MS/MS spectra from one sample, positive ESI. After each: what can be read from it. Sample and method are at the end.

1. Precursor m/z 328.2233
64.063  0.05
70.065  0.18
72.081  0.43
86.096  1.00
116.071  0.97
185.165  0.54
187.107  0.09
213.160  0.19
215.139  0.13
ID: Tentatively Leu-Val-Pro, CC(C)CC(N)C(=O)NC(C(=O)N1CCCC1C(=O)O)C(C)C or a related isomer (C16H29N3O4, [M+H]+). Class: Carboxylic acids and derivatives. (p = 0.52). It comes off at 1.8 min.
Fragment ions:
70.065: C4H8N+
72.081: C4H10N+
86.096: C5H12N+
116.071: C5H10NO2+
185.165: C10H21N2O+
187.107: C8H15N2O3+
213.160: C11H21N2O2+
215.139: C10H19N2O3+
Ranked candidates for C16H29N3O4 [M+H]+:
Ile-Val-Pro, CCC(C)C(N)C(=O)NC(C(=O)N1CCCC1C(=O)O)C(C)C: 10%
Val-Ile-Pro, CCC(C)C(NC(=O)C(N)C(C)C)C(=O)N1CCCC1C(=O)O: 8%
Leu-Val-Pro, CC(C)CC(N)C(=O)NC(C(=O)N1CCCC1C(=O)O)C(C)C: 6%
Val-Leu-Pro, CC(C)CC(NC(=O)C(N)C(C)C)C(=O)N1CCCC1C(=O)O: 4%
none of these: 72%

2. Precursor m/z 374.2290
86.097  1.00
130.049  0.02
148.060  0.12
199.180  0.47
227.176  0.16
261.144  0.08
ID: Tentatively Ile-Leu-Glu, CCC(C)C(N)C(=O)NC(CC(C)C)C(=O)NC(CCC(=O)O)C(=O)O or a related isomer (C17H31N3O6, [M+H]+). (p = 0.51). It comes off at 1.9 min.
Fragment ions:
86.097: C5H12N+
148.060: C5H10NO4+
199.180: C11H23N2O+
227.176: C12H23N2O2+
261.144: C11H21N2O5+
Ranked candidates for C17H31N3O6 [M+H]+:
Ile-Ile-Glu, CCC(C)C(N)C(=O)NC(C(=O)NC(CCC(=O)O)C(=O)O)C(C)CC: 6%
Leu-Leu-Glu, CC(C)CC(N)C(=O)NC(CC(C)C)C(=O)NC(CCC(=O)O)C(=O)O: 6%
Ile-Leu-Glu, CCC(C)C(N)C(=O)NC(CC(C)C)C(=O)NC(CCC(=O)O)C(=O)O: 5%
none of these: 83%

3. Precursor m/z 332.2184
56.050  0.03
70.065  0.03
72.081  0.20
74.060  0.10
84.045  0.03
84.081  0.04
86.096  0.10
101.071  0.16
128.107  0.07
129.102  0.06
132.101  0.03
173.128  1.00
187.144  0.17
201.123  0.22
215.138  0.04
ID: Ion C15H30N3O5+, likely [M+H]+ of C15H29N3O5; structure open. Class: Carboxylic acids and derivatives. (p = 0.98). It comes off at 2.0 min.
Fragment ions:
72.081: C4H10N+
74.060: C3H8NO+
86.096: C5H12N+
101.071: C4H9N2O+
128.107: C7H14NO+
129.102: C6H13N2O+
173.128: C8H17N2O2+
187.144: C9H19N2O2+
201.123: C9H17N2O3+
Ranked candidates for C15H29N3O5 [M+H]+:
Thr-Val-Ile, CCC(C)C(NC(=O)C(NC(=O)C(N)C(C)O)C(C)C)C(=O)O: 19%
Thr-Val-Leu, CC(C)CC(NC(=O)C(NC(=O)C(N)C(C)O)C(C)C)C(=O)O: 17%
none of these: 64%

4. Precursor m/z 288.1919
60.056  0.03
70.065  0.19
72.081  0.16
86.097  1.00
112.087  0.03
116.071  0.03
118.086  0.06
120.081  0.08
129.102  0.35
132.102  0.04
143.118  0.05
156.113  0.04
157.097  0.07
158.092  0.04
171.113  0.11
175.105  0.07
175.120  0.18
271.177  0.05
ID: Tentatively Ile-Gly-Val, CCC(C)C(N)C(=O)NCC(=O)NC(C(=O)O)C(C)C or a related isomer (C13H25N3O4, [M+H]+). Class: Polypeptides. (p = 0.54). It comes off at 2.1 min.
Fragment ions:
70.065: C4H8N+
72.081: C4H10N+
86.097: C5H12N+
118.086: C5H12NO2+
120.081: C8H10N+
129.102: C6H13N2O+
143.118: C7H15N2O+
156.113: C7H14N3O+
157.097: C7H13N2O2+
171.113: C8H15N2O2+
Ranked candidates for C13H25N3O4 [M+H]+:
Ile-Gly-Val, CCC(C)C(N)C(=O)NCC(=O)NC(C(=O)O)C(C)C: 54%
Leu-Gly-Val, CC(C)CC(N)C(=O)NCC(=O)NC(C(=O)O)C(C)C: 6%
none of these: 40%

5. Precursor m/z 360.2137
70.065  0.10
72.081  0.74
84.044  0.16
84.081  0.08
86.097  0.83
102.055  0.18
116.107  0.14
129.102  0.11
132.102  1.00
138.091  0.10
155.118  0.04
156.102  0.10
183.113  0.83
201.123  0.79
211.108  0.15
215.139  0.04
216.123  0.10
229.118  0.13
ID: Tentatively Glu-Val-Leu, CC(C)CC(NC(=O)C(NC(=O)C(N)CCC(=O)O)C(C)C)C(=O)O or a related isomer (C16H29N3O6, [M+H]+). (p = 0.52). It comes off at 2.1 min.
Fragment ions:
70.065: C4H8N+
72.081: C4H10N+
84.044: C4H6NO+
84.081: C5H10N+
86.097: C5H12N+
102.055: C4H8NO2+
116.107: C6H14NO+
129.102: C6H13N2O+
132.102: C6H14NO2+
138.091: C8H12NO+
155.118: C8H15N2O+
156.102: C8H14NO2+
183.113: C9H15N2O2+
201.123: C9H17N2O3+
211.108: C10H15N2O3+
215.139: C10H19N2O3+
216.123: C10H18NO4+
229.118: C10H17N2O4+
Ranked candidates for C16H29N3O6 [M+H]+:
Glu-Val-Leu, CC(C)CC(NC(=O)C(NC(=O)C(N)CCC(=O)O)C(C)C)C(=O)O: 36%
Glu-Val-Ile, CCC(C)C(NC(=O)C(NC(=O)C(N)CCC(=O)O)C(C)C)C(=O)O: 5%
none of these: 59%

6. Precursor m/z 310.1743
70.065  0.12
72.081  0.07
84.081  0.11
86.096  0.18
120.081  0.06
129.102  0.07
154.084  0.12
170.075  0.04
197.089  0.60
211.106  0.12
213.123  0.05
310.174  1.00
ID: Ion C13H25N3NaO4+, likely [M+Na]+ of C13H25N3O4; structure open. (p = 0.90). It comes off at 2.1 min.
Fragment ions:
70.065: C4H8N+
72.081: C4H10N+
84.081: C5H10N+
86.096: C5H12N+
120.081: C8H10N+
129.102: C6H13N2O+
154.084: C6H13NNaO2+
197.089: C7H14N2NaO3+
211.106: C8H16N2NaO3+
213.123: C10H17N2O3+
310.174: precursor

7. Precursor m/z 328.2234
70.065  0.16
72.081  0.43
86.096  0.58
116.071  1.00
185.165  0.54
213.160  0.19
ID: Tentatively Leu-Val-Pro, CC(C)CC(N)C(=O)NC(C(=O)N1CCCC1C(=O)O)C(C)C or a related isomer (C16H29N3O4, [M+H]+). Class: Carboxylic acids and derivatives. (p = 0.52). It comes off at 2.1 min.
Fragment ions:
70.065: C4H8N+
72.081: C4H10N+
86.096: C5H12N+
116.071: C5H10NO2+
185.165: C10H21N2O+
213.160: C11H21N2O2+
Ranked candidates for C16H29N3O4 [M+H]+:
Ile-Val-Pro, CCC(C)C(N)C(=O)NC(C(=O)N1CCCC1C(=O)O)C(C)C: 10%
Val-Ile-Pro, CCC(C)C(NC(=O)C(N)C(C)C)C(=O)N1CCCC1C(=O)O: 8%
Leu-Val-Pro, CC(C)CC(N)C(=O)NC(C(=O)N1CCCC1C(=O)O)C(C)C: 6%
Val-Leu-Pro, CC(C)CC(NC(=O)C(N)C(C)C)C(=O)N1CCCC1C(=O)O: 4%
none of these: 72%

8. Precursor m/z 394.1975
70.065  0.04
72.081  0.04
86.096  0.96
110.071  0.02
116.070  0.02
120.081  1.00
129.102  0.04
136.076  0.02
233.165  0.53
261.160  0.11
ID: Tentatively Ile-Phe-Asp, CCC(C)C(N)C(=O)NC(Cc1ccccc1)C(=O)NC(CC(=O)O)C(=O)O or a related isomer (C19H27N3O6, [M+H]+). Class: Carboxylic acids and derivatives. (p = 0.51). It comes off at 2.2 min.
Fragment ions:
86.096: C5H12N+
120.081: C8H10N+
129.102: C6H13N2O+
233.165: C14H21N2O+
261.160: C15H21N2O2+
Ranked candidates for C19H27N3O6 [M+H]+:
Ile-Phe-Asp, CCC(C)C(N)C(=O)NC(Cc1ccccc1)C(=O)NC(CC(=O)O)C(=O)O: 51%
Leu-Phe-Asp, CC(C)CC(N)C(=O)NC(Cc1ccccc1)C(=O)NC(CC(=O)O)C(=O)O: 9%
none of these: 40%

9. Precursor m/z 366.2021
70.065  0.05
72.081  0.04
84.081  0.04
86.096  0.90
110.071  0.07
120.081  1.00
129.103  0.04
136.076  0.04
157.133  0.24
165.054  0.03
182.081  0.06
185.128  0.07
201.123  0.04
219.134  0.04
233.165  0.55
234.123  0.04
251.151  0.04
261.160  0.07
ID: Tentatively Phe-Leu-Ser, CC(C)CC(NC(=O)C(N)Cc1ccccc1)C(=O)NC(CO)C(=O)O or a related isomer (C18H27N3O5, [M+H]+). Class: Polypeptides. (p = 0.53). It comes off at 2.2 min.
Fragment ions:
70.065: C4H8N+
86.096: C5H12N+
110.071: C5H8N3+
120.081: C8H10N+
129.103: C6H13N2O+
157.133: C8H17N2O+
182.081: C9H12NO3+
185.128: C9H17N2O2+
233.165: C14H21N2O+
261.160: C15H21N2O2+
Ranked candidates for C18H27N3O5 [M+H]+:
Phe-Ile-Ser, CCC(C)C(NC(=O)C(N)Cc1ccccc1)C(=O)NC(CO)C(=O)O: 17%
Phe-Leu-Ser, CC(C)CC(NC(=O)C(N)Cc1ccccc1)C(=O)NC(CO)C(=O)O: 17%
Leu-Phe-Ser, CC(C)CC(N)C(=O)NC(Cc1ccccc1)C(=O)NC(CO)C(=O)O: 3%
none of these: 63%

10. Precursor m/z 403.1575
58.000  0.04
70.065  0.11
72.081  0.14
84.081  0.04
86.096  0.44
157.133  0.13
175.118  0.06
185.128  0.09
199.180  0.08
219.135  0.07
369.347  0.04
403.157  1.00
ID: Fragments with one fitting formula: 157.133 C8H17N2O+, 86.096 C5H12N+, 84.081 C5H10N+, 72.081 C4H10N+, 70.065 C4H8N+. Possible markers: 86.096 (leucine or isoleucine immonium), 70.065 (proline immonium). Ranked ion formulas (unconfirmed): C14H23N6O8+ (89% of fragment height). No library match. It comes off at 2.2 min.

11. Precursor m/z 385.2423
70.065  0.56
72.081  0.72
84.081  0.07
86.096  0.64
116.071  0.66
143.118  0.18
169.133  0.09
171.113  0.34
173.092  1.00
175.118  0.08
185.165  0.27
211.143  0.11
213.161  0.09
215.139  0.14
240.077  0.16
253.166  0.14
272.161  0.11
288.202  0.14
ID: Ion C18H33N4O5+, likely [M+H]+ of C18H32N4O5; structure open. (p = 0.86). It comes off at 2.2 min.
Fragment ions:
70.065: C4H8N+
72.081: C4H10N+
84.081: C5H10N+
86.096: C5H12N+
116.071: C5H10NO2+
143.118: C7H15N2O+
169.133: C9H17N2O+
171.113: C8H15N2O2+
173.092: C7H13N2O3+
175.118: C6H15N4O2+
185.165: C10H21N2O+
215.139: C10H19N2O3+
253.166: C12H21N4O2+
272.161: C12H22N3O4+
Ranked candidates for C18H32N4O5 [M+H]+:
CC(C)CC(NC(=O)C(N)C(C)C)C(=O)N1CCCC1C(=O)NCC(=O)O: 11%
CCC(C)C(NC(=O)C(N)C(C)C)C(=O)N1CCCC1C(=O)NCC(=O)O (in silico): 4%
none of these: 85%

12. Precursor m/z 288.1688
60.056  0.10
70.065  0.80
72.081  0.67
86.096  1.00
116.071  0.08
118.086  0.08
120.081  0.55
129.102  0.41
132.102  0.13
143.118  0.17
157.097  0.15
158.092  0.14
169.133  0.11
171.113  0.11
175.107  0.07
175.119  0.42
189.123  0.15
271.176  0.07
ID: Fragments with one fitting formula: 171.113 C8H15N2O2+, 158.092 C6H12N3O2+, 157.097 C7H13N2O2+, 143.118 C7H15N2O+, 132.102 C6H14NO2+, 129.102 C6H13N2O+, 120.081 C8H10N+, 118.086 C5H12NO2+, 116.071 C5H10NO2+, 86.096 C5H12N+, 72.081 C4H10N+, 70.065 C4H8N+. Possible markers: 120.081 (phenylalanine immonium), 86.096 (leucine or isoleucine immonium), 70.065 (proline immonium). No confident formula. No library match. It comes off at 2.2 min.

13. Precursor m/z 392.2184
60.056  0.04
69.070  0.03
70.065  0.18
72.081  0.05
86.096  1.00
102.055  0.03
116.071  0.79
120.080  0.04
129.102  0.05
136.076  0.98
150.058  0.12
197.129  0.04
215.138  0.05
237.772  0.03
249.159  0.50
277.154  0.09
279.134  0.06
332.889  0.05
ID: Ion C20H30N3O5+, likely [M+H]+ of C20H29N3O5; structure open. Class: Carboxylic acids and derivatives. (p = 0.95). It comes off at 2.2 min.
Fragment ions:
70.065: C4H8N+
72.081: C4H10N+
86.096: C5H12N+
116.071: C5H10NO2+
129.102: C6H13N2O+
136.076: C8H10NO+
197.129: C10H17N2O2+
215.138: C10H19N2O3+
249.159: C14H21N2O2+
277.154: C15H21N2O3+
279.134: C14H19N2O4+
Ranked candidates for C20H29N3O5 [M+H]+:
Leu-Tyr-Pro, CC(C)CC(N)C(=O)NC(Cc1ccc(O)cc1)C(=O)N1CCCC1C(=O)O: 20%
Ile-Tyr-Pro, CCC(C)C(N)C(=O)NC(Cc1ccc(O)cc1)C(=O)N1CCCC1C(=O)O: 11%
none of these: 69%

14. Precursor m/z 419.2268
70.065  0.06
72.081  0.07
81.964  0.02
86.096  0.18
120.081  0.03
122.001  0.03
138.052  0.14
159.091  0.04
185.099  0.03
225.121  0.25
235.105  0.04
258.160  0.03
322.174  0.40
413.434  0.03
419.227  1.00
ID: Tentative composition C19H32N4NaO5+. (p = 0.75). It comes off at 2.2 min.
Fragment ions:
70.065: C4H8N+
72.081: C4H10N+
86.096: C5H12N+
120.081: C8H10N+
138.052: C5H9NNaO2+
159.091: C10H11N2+
225.121: C9H18N2NaO3+
235.105: C10H16N2NaO3+
258.160: C15H20N3O+
322.174: C14H25N3NaO4+
419.227: precursor

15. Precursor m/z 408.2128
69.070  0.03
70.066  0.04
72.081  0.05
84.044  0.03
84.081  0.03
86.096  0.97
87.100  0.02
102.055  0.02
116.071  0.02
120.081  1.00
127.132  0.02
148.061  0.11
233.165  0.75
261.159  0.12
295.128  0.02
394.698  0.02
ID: Ion C20H30N3O6+, likely [M+H]+ of C20H29N3O6; structure open. Class: Polypeptides. (p = 1.00). It comes off at 2.3 min.
Fragment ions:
70.066: C4H8N+
72.081: C4H10N+
86.096: C5H12N+
120.081: C8H10N+
148.061: C5H10NO4+
233.165: C14H21N2O+
261.159: C15H21N2O2+
Ranked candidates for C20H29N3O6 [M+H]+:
Leu-Phe-Glu, CC(C)CC(N)C(=O)NC(Cc1ccccc1)C(=O)NC(CCC(=O)O)C(=O)O: 28%
Ile-Phe-Glu, CCC(C)C(N)C(=O)NC(Cc1ccccc1)C(=O)NC(CCC(=O)O)C(=O)O: 17%
none of these: 55%

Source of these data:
Source given for the study: environmental samples
Acquired on: Q Exactive
Method: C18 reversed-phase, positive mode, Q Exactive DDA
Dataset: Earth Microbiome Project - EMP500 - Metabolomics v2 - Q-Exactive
